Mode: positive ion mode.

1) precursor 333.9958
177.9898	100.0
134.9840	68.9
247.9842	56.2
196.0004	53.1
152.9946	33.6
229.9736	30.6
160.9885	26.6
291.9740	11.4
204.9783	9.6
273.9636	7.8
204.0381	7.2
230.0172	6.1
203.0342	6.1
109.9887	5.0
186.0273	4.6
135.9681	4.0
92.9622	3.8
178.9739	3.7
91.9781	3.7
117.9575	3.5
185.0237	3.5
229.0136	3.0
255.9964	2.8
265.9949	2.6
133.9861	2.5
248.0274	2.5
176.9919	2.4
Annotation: Reads as metal adduct ion. Energy setting: 20.

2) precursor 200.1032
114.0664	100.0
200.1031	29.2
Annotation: Ion C8H14N3O3+, likely [M+H]+ of C8H13N3O3; structure open. Energy setting: 15.
Peak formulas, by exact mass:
200.1031 C8H14N3O3+ (precursor)
114.0664 C4H8N3O+ (loss of C4H6O2)

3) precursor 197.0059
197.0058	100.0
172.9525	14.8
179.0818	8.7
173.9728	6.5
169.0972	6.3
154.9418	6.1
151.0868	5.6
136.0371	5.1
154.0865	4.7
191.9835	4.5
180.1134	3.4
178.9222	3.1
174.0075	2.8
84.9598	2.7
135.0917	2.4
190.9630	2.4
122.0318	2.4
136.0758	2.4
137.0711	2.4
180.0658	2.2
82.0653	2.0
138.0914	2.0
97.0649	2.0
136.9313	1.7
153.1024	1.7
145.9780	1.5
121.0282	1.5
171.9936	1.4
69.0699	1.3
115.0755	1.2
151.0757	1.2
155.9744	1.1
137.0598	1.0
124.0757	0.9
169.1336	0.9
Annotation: Small ions: 121.0282 C7H5O2+. Energy setting: 15.

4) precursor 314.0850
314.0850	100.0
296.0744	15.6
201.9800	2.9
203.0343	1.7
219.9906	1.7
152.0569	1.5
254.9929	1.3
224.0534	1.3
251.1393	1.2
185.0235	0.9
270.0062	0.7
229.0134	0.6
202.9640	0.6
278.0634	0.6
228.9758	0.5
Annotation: Neutral losses: H2O to 296.0744. Formula candidates: C17H16NO3S+ (38% of fragment height); C11H17NNaO8+ (33% of fragment height). If right, neutral C17H15NO3S, [M+H]+. Under C17H16NO3S+: fragment formulas: 296.0744 C17H14NO2S+, 224.0534 C14H10NS+. Energy setting: 15.

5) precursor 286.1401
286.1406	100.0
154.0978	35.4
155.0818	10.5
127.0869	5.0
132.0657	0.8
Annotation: Ion C12H20N3O5+, likely [M+H]+ of C12H19N3O5; structure open. A better scan would help confirm this. Energy setting: 10.
Possible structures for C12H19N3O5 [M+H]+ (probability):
CC(=O)NCCc1cn(C2OC(CO)C(O)C2O)cn1 (in silico) 12%
something else 88%
Peak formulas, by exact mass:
286.1406 C12H20N3O5+ (precursor)
155.0818 C7H11N2O2+
154.0978 C7H12N3O+
127.0869 C6H11N2O+

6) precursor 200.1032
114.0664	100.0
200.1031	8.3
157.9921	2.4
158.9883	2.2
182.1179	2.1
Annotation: Ion C8H14N3O3+, likely [M+H]+ of C8H13N3O3; structure open. Energy setting: 20.
Peak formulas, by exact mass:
200.1031 C8H14N3O3+ (precursor)
114.0664 C4H8N3O+ (loss of C4H6O2)

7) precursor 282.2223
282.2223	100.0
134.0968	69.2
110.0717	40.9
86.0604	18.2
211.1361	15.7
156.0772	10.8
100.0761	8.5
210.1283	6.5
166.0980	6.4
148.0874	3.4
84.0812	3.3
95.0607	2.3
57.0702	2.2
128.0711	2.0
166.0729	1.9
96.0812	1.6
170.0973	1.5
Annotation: Tentative composition C20H28N+. Energy setting: 40.
Possible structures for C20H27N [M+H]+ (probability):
DBDPA, CC(C)(C)c1ccc(Nc2ccc(C(C)(C)C)cc2)cc1 31%
N-phenyl-4-(2,4,4-trimethylpentan-2-yl)aniline, CC(C)(C)CC(C)(C)c1ccc(Nc2ccccc2)cc1 4%
something else 65%
Peak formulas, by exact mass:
282.2223 C20H28N+ (precursor)
211.1361 C15H17N+•
210.1283 C15H16N+ (loss of C5H12)
134.0968 C9H12N+
84.0812 C5H10N+

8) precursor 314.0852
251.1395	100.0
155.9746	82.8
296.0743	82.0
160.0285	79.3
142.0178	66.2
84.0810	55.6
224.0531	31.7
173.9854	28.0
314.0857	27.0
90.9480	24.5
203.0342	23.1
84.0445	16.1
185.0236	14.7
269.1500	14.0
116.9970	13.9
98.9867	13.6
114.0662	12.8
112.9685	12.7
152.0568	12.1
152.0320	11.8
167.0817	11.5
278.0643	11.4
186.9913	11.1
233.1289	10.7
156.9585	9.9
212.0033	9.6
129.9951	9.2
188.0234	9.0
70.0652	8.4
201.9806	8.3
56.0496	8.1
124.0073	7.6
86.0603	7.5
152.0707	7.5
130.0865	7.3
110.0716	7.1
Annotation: Tentative composition C11H17NNaO8+. Some main peaks are unassigned, so the spectrum may be mixed. Energy setting: 40.

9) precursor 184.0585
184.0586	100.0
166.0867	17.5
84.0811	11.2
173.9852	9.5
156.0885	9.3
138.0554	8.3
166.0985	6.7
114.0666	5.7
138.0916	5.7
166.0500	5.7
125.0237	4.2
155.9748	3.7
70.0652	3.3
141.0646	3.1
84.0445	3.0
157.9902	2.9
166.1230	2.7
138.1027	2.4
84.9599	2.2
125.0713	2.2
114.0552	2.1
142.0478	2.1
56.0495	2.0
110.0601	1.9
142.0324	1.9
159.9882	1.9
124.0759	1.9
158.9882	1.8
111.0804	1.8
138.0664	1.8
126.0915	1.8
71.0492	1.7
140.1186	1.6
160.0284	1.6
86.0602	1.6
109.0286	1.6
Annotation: Neutral losses: C2H2O to 142.0478. Small ions: 138.0664 C6H8N3O+, 114.0666 C4H8N3O+, 114.0552 C5H8NO2+, 110.0601 C6H8NO+, 86.0602 C4H8NO+, 84.0811 C5H10N+, 84.0445 C4H6NO+, 71.0492 C4H7O+, 70.0652 C4H8N+, 56.0495 C3H6N+. Commonly read as 84.0811 (lysine or pipecolate immonium), 84.0445 (glutamate or glutamine fragment), 70.0652 (proline immonium), though other structures fit. Energy setting: 20.

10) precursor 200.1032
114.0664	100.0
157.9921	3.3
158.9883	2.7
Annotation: Ion C8H14N3O3+, likely [M+H]+ of C8H13N3O3; structure open. Energy setting: 40.
Peak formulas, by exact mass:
114.0664 C4H8N3O+ (loss of C4H6O2)

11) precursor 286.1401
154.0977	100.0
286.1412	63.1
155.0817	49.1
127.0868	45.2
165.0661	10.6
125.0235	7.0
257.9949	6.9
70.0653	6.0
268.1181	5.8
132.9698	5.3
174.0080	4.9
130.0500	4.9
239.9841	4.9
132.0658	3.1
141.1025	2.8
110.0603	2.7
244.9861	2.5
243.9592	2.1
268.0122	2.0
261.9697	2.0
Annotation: Tentative composition C12H20N3O5+. Energy setting: 15.
Possible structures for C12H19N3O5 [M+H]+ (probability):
Glycyl-prolyl-hydroxyproline, NCC(=O)N1CCCC1C(=O)N1CC(O)CC1C(=O)O 39%
CC(C)c1cn(C2OC(CO)C(O)C2O)c(=O)nc1N 3%
something else 58%
Peak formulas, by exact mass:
286.1412 C12H20N3O5+ (precursor)
165.0661 C8H9N2O2+
155.0817 C7H11N2O2+
154.0977 C7H12N3O+
130.0500 C5H8NO3+
127.0868 C6H11N2O+
125.0235 C6H5O3+
70.0653 C4H8N+

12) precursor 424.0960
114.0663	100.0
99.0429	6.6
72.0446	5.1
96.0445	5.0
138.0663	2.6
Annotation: Small ions: 114.0663 C4H8N3O+, 72.0446 C3H6NO+. Formula candidates: C21H18N3O5S+ (95% of fragment height); C15H19N3NaO10+ (95% of fragment height). Energy setting: 80.

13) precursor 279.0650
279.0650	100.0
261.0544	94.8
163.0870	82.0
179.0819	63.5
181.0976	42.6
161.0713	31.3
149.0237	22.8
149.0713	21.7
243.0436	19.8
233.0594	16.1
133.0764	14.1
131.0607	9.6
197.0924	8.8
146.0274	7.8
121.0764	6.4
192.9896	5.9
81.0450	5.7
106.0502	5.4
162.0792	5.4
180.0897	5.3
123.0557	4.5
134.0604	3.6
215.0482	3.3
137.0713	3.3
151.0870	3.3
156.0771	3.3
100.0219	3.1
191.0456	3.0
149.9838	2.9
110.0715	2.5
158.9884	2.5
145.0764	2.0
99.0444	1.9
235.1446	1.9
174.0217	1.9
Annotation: Neutral losses: H2O to 261.0544, 2 H2O to 243.0436, CH2O2 to 233.0594. Formula candidates: C9H15N2O6S+ (77% of fragment height); C12H12ClN4O2+ (80% of fragment height). If right, neutral C9H14N2O6S, [M+H]+. Under C9H15N2O6S+: main product ions: 261.0544 C9H13N2O5S+, 243.0436 C9H11N2O4S+, 233.0594 C8H13N2O4S+, 197.0924 C9H13N2O3+, 181.0976 C9H13N2O2+, 179.0819 C9H11N2O2+, 149.0713 C8H9N2O+, 149.0237 C8H5O3+, 146.0274 C5H8NO2S+, 133.0764 C8H9N2+, 131.0607 C8H7N2+, 123.0557 C6H7N2O+, 121.0764 C7H9N2+, 106.0502 C3H8NO3+, 81.0450 C4H5N2+. Energy setting: 25.

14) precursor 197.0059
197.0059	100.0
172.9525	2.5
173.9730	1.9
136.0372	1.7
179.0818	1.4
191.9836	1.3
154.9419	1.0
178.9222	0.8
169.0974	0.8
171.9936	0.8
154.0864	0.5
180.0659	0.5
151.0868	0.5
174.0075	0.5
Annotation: Unknown. Energy setting: 10.

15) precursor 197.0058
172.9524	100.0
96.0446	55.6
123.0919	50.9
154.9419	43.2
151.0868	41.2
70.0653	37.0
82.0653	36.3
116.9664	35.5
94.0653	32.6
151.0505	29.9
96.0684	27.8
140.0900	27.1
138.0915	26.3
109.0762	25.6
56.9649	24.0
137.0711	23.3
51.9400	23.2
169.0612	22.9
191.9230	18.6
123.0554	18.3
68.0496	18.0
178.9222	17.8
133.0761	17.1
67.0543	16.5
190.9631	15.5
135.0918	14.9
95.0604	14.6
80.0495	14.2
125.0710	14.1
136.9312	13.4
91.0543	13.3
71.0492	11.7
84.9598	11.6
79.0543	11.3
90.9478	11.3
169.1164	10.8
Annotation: No confident match or formula. Energy setting: 40.

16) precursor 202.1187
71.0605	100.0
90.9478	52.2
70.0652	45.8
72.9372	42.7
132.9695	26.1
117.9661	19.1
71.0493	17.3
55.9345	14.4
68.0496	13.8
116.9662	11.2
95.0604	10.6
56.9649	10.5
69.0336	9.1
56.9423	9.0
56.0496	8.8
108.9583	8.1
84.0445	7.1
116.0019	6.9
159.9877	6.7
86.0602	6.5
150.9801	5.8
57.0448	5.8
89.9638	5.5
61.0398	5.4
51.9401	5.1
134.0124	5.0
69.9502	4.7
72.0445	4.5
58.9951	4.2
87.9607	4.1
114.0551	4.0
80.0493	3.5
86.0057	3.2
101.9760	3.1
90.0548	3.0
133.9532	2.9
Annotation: Ion C8H16N3O3+, likely [M+H]+ of C8H15N3O3; structure open. Energy setting: 60.
Possible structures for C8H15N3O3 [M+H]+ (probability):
2-Oxo-5-(3,3-dimethylguanidine-1-yl)pentanoic acid, CN(C)C(N)=NCCCC(=O)C(=O)O 16%
something else 84%
Peak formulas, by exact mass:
95.0604 C5H7N2+
86.0602 C4H8NO+
84.0445 C4H6NO+
72.0445 C3H6NO+
71.0605 C3H7N2+
71.0493 C4H7O+
70.0652 C4H8N+
69.0336 C4H5O+
68.0496 C4H6N+
57.0448 C2H5N2+
56.0496 C3H6N+

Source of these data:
Study organism: Homo sapiens
Study: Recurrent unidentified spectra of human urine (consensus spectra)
